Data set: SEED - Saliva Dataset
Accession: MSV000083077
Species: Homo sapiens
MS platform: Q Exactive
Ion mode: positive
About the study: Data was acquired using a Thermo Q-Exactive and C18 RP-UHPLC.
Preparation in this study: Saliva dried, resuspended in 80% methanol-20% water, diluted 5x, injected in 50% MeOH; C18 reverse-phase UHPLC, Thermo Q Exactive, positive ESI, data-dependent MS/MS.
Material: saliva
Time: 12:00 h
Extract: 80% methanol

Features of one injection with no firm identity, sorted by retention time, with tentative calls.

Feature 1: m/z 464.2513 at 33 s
70.0655:999[C4H8N+] 71.0687:29 84.0444:67[C4H6NO+] 98.0603:98[C5H8NO+] 101.0710:17 115.0869:40[C5H11N2O+] 116.0707:48[C5H10NO2+] 126.0550:200[C6H8NO2+] 127.0867:491[C6H11N2O+] 129.1023:11 130.0497:15 147.0763:45[C5H11N2O3+] 155.0816:679[C7H11N2O2+] 156.0855:18 167.1184:43[C9H15N2O+] 173.0925:129[C7H13N2O3+] 195.1130:120[C10H15N2O2+] 213.1235:311[C10H17N2O3+] 214.1260:14 224.1396:17 244.1290:42[C10H18N3O4+] 252.1342:192[C12H18N3O3+] 269.1336:13 270.1447:103[C12H20N3O4+] 310.1760:382[C15H24N3O4+] 311.1801:43 349.1882:65[C17H25N4O4+] 367.1976:33 464.2473:61[precursor]
Assignment: Likely NCC(=O)N1CCCC1C(=O)N1CCCC1C(=O)N1CCCC1C(=O)N1CCCC1C(=O)O or a close isomer (C22H33N5O6, [M+H]+). Likely class: Polypeptides.
Structure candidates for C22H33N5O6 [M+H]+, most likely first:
NCC(=O)N1CCCC1C(=O)N1CCCC1C(=O)N1CCCC1C(=O)N1CCCC1C(=O)O 0.75
something else 0.25

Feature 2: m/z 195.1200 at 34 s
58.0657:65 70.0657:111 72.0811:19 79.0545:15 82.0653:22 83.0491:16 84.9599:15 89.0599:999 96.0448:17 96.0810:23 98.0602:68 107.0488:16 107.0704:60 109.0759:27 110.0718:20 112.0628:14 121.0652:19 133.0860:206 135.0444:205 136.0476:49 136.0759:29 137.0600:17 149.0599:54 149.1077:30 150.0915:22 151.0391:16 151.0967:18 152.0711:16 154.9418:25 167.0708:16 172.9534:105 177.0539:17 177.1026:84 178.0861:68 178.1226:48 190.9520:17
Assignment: Low-mass fragments fit 98.0602 C5H8NO+.

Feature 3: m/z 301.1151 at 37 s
61.8953:18 70.0655:406[C4H8N+] 84.0808:87[C5H10N+] 102.0915:237[C5H12NO+] 110.0712:122 123.1167:38[C9H15+] 127.0866:38[C6H11N2O+] 129.1023:35[C6H13N2O+] 136.0755:19 138.0527:320[C5H9NNaO2+] 204.0634:854[C9H11NNaO3+] 205.0666:25 265.1553:24 283.1639:27 301.1158:999[precursor]
Assignment: C14H18N2NaO4+; most likely C14H18N2O4 as [M+Na]+. No structure assigned. Likely class: Carboxylic acids and derivatives.
Structure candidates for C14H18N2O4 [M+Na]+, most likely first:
prolyltyrosine, O=C(O)C(Cc1ccc(O)cc1)NC(=O)C1CCCN1 0.48
tyrosyl-proline, NC(Cc1ccc(O)cc1)C(=O)N1CCCC1C(=O)O 0.04
something else 0.48

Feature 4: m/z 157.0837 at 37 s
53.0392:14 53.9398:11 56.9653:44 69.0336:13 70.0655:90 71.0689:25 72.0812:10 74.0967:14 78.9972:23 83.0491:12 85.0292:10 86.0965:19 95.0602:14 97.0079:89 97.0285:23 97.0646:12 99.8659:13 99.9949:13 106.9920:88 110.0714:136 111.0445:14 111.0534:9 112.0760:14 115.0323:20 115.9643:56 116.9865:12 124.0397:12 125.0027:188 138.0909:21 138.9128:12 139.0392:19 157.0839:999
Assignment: Low-mass fragments fit 112.0760 C6H10NO+, 111.0445 C6H7O2+, 110.0714 C5H8N3+, 97.0285 C5H5O2+, 95.0602 C5H7N2+, 85.0292 C4H5O2+, 83.0491 C5H7O+.

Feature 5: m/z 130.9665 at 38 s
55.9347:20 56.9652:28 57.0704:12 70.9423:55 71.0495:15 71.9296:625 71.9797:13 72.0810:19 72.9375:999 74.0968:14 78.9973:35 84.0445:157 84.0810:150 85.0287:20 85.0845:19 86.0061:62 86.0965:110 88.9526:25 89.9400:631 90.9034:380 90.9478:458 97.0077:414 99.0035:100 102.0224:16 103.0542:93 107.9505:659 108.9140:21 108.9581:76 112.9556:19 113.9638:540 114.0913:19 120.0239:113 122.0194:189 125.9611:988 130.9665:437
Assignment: Reads as iron adduct ion (FeC2H5NO2+).

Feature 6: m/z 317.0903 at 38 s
70.0389:36 70.0655:999[C4H8N+] 84.0446:75[C4H6NO+] 96.0450:37 106.8979:43 110.0717:285 116.0701:40 127.0871:82[C6H11N2O+] 136.0755:49[C8H10NO+] 155.0822:60[C7H11N2O2+] 185.1031:48 213.1239:83[C10H17N2O3+] 254.1603:41 257.1074:157 317.0864:77
Assignment: Tentative composition C14H18KN2O4+. This ion alone may not settle the call.

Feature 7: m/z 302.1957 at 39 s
62.0605:63[C2H8NO+] 70.0655:87[C4H8N+] 81.0701:53[C6H9+] 84.0809:45[C5H10N+] 86.0967:15 102.0914:999[C5H12NO+] 103.0947:18 110.0714:75 120.0808:14 123.1169:252[C9H15+] 128.1071:41[C7H14NO+] 204.0633:45 205.0664:29 302.1960:497[precursor]
Assignment: [M+H]+ of C15H27NO5; best candidate, uncertain: CC1(C)CC(OC(=O)CCC(=O)O)CC(C)(C)N1CCO.
Structure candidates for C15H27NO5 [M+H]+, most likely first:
CC1(C)CC(OC(=O)CCC(=O)O)CC(C)(C)N1CCO 0.64
CC1(C)CC(O)CC(C)(C)N1CCOC(=O)CCC(=O)O 0.05
CCON1C(C)(C)CC(OC(=O)CCC(=O)O)CC1(C)C 0.04
CC(O)N1C(C)(C)CC(OC(=O)CCC(=O)O)CC1(C)C 0.03
something else 0.24

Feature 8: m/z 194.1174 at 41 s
58.0657:169[C3H8N+] 58.9607:9 60.0448:11 70.0655:21 84.9598:26 98.0601:13 107.0493:42[C7H7O+] 110.0715:76 121.0652:15 133.0760:47 135.0442:551[C8H7O2+] 135.0917:14 136.0483:18 148.0757:17 149.0600:39[C9H9O2+] 170.9142:49 175.0874:17 176.0708:17 176.1068:26[C11H14NO+] 177.0668:12 177.1023:81 188.9246:116 194.1176:999[precursor]
Assignment: [M]+ of C11H16NO2; a weak lead is (4-carboxyphenyl)methyl-trimethylazanium, C[N+](C)(C)Cc1ccc(C(=O)O)cc1 or something close to it.
Structure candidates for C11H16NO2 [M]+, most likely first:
(4-carboxyphenyl)methyl-trimethylazanium, C[N+](C)(C)Cc1ccc(C(=O)O)cc1 0.37
(3-carboxyphenyl)methyl-trimethylazanium, C[N+](C)(C)Cc1cccc(C(=O)O)c1 0.03
something else 0.60

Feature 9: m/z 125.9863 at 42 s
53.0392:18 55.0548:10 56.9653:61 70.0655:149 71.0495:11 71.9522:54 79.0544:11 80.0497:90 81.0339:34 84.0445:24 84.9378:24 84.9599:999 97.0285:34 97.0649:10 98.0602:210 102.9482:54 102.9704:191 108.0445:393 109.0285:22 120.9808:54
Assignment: Reads as calcium adduct ion (CaC3H4NO2+).

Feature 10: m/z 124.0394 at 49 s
55.0184:6 67.0546:11 68.0499:7 69.0339:9 79.0545:21 81.0335:12[C5H5O+] 81.0700:22 82.0653:6 83.0604:10 95.0493:34 95.0856:9 96.0445:142[C5H6NO+] 96.0808:19 97.0078:12 97.0284:63[C5H5O2+] 97.0646:5 100.0247:5 107.0603:9 107.0857:8 112.0394:233 124.0395:999[precursor]
Assignment: Tentative composition C6H6NO2+.

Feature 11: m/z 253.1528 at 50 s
60.0450:90[C2H6NO+] 70.0654:525[C4H8N+] 72.9853:51 84.0446:88[C4H6NO+] 84.0808:63[C5H10N+] 110.0713:999 111.0747:74 115.0336:48 127.0868:385[C6H11N2O+] 132.9910:51 136.0758:227[C8H10NO+] 155.0817:124[C7H11N2O2+] 166.0867:228[C9H12NO2+] 195.1126:231 253.1539:532[precursor]
Assignment: Tentative composition C11H22N2NaO3+. Likely class: Carboxylic acids and derivatives. A better scan would help confirm this.

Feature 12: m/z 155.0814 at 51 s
56.9653:14 70.0655:999[C4H8N+] 71.0689:30 72.9375:178 90.9478:57 95.0492:39 109.0649:28 110.0714:49 112.0756:30 113.9638:308 126.0549:12 127.0393:24 127.0867:166[C6H11N2O+] 131.9743:121 136.9316:11 137.0602:15 138.0914:14 155.0819:51[precursor]
Assignment: [M+H]+ of C7H10N2O2; a weak lead is Cyclo-prolylglycine, O=C1NCC(=O)N2CCCC12 or something close to it. Likely class: Carboxylic acids and derivatives.
Structure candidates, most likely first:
Cyclo-prolylglycine, O=C1NCC(=O)N2CCCC12 as [M+H]+ 0.65
Glycyl-L-proline, NCC(=O)N1CCCC1C(=O)O as [M+H-H2O]+ 0.04
something else 0.31

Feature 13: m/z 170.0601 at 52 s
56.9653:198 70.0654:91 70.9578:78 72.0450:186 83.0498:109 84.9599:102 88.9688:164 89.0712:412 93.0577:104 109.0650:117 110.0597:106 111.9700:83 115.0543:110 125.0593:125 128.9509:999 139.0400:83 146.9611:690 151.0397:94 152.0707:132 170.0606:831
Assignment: Composition C11H8NO+; not identified further. A better scan would help confirm this.

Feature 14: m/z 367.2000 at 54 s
70.0655:924[C4H8N+] 110.0716:34 116.0707:44[C5H10NO2+] 126.0550:34 127.0867:999[C6H11N2O+] 155.0815:777[C7H11N2O2+] 213.1234:527[C10H17N2O3+] 252.1344:179[C12H18N3O3+] 283.0413:30 367.1967:40[precursor]
Assignment: [M+H]+ of C17H26N4O5; a weak lead is NCC(=O)N1CCCC1C(=O)N1CCCC1C(=O)N1CCCC1C(=O)O or something close to it. Likely class: Polypeptides.
Structure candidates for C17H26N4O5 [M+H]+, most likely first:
NCC(=O)N1CCCC1C(=O)N1CCCC1C(=O)N1CCCC1C(=O)O 0.65
something else 0.35

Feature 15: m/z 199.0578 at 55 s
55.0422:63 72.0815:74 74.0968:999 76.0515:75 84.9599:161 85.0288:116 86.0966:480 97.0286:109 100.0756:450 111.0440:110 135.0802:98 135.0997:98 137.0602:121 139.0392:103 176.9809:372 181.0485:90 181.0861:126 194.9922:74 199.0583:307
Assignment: Low-mass fragments fit 85.0288 C4H5O2+. Formula candidates: C5H15N2O2S2+ (52% of fragment height).

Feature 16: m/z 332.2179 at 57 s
69.0701:11 70.0656:95[C4H8N+] 70.0690:13 84.0810:15 86.0966:999[C5H12N+] 87.0999:17 117.1343:11 127.0873:20 199.1806:534[C11H23N2O+] 200.1834:17 219.1360:17 227.1764:107[C12H23N2O2+]
Assignment: C15H30N3O5+; most likely C15H29N3O5 as [M+H]+. No structure assigned. Likely class: Polypeptides.
Structure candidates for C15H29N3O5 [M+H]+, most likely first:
Ile-Ile-Ser, CCC(C)C(N)C(=O)NC(C(=O)NC(CO)C(=O)O)C(C)CC 0.09
Ile-Leu-Ser, CCC(C)C(N)C(=O)NC(CC(C)C)C(=O)NC(CO)C(=O)O 0.08
Leu-Ile-Ser, CCC(C)C(NC(=O)C(N)CC(C)C)C(=O)NC(CO)C(=O)O 0.07
Leu-Leu-Ser, CC(C)CC(N)C(=O)NC(CC(C)C)C(=O)NC(CO)C(=O)O 0.05
something else 0.71
